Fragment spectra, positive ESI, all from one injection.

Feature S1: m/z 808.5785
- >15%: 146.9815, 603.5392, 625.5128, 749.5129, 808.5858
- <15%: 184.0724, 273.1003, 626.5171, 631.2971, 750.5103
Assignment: A weak lead: PC 36:2, C44H84NO8P, [M+Na]+. Estimated probability 0.58. Elutes at 7.2 min.
Annotated peaks: 146.9815 C2H5NaO4P+; 749.5129 C41H75NaO8P+ (C3H9N lost); 808.5858 C44H84NNaO8P+ precursor

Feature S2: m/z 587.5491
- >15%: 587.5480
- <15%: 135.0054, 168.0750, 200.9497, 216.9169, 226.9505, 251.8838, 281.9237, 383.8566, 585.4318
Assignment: Ion formula C36H72N2NaO2+; adduct and structure open. Another ion of the same compound would help confirm this. Elutes at 7.5 min.

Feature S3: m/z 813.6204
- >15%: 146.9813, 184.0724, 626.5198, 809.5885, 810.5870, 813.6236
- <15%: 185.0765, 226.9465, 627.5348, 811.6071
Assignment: Tentative composition C46H87NO8P+. What was isolated is the M+1 isotope of that ion. Elutes at 7.5 min.

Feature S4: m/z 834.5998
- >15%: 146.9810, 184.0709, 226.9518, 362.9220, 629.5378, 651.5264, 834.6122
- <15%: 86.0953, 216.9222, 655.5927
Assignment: Ion formula C48H85NO8P+; adduct and structure open. This scan alone may not settle the call. Elutes at 7.5 min.

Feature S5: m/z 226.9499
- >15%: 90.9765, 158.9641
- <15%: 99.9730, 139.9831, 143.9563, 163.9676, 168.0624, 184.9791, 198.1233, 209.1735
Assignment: Likely inorganic or metal-containing ion. Estimated probability 0.80. Elutes at 7.5 min.

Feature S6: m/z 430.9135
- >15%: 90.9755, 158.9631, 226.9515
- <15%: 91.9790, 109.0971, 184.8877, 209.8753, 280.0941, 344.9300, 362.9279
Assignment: Likely inorganic or metal-containing ion. Estimated probability 0.80. Elutes at 7.5 min.

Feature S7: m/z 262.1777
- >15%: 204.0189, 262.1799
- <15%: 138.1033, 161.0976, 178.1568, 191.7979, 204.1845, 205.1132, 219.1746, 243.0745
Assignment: Tentative composition C16H24NO2+. This scan alone may not settle the call. Elutes at 7.5 min.

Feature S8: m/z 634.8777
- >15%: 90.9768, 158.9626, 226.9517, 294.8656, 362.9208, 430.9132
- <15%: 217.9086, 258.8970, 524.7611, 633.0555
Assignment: Likely inorganic or metal-containing ion. Estimated probability 0.80. Elutes at 7.5 min.

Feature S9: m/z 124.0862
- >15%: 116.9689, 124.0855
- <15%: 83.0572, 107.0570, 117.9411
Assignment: Tentative composition C6H10N3+. Elutes at 7.5 min.

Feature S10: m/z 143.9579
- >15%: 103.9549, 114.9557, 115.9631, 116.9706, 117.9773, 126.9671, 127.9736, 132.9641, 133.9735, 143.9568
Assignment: Likely inorganic or metal-containing ion. Estimated probability 0.80. Elutes at 7.5 min.

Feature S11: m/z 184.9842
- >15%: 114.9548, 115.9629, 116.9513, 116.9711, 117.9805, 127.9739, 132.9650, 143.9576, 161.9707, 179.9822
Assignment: Likely inorganic or metal-containing ion. Estimated probability 0.80. Elutes at 7.5 min.

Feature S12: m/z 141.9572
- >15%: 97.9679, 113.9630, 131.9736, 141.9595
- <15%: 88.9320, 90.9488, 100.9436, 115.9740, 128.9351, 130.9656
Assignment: Likely inorganic or metal-containing ion. Estimated probability 0.80. Elutes at 7.6 min.

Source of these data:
Organism or sample type: Homo sapiens
Instrument: maXis
Study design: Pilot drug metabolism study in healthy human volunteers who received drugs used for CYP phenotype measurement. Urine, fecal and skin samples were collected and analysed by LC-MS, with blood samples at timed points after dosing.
Title: DrugMetabolism
MassIVE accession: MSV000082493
